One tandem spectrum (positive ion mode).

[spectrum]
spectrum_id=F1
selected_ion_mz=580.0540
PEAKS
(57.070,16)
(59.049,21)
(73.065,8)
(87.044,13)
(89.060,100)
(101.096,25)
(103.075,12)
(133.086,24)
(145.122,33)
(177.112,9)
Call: Small ions: 89.060 C4H9O2+, 87.044 C4H7O2+, 59.049 C3H7O+, 57.070 C4H9+. Possible markers: 89.060 (polyethylene glycol unit). Formula candidates: C16H23NO20P+ 0.09. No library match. Eluted at 19.2 min.

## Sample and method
Acquired on: Q Exactive HF
Preparation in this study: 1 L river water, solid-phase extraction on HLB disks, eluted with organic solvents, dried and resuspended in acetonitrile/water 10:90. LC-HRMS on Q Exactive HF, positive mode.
Material: river surface water
Method: LC-HRMS Q Exactive HF, positive mode
Extract: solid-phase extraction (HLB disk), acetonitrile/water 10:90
Setting: river, Luxembourg monitoring
Title: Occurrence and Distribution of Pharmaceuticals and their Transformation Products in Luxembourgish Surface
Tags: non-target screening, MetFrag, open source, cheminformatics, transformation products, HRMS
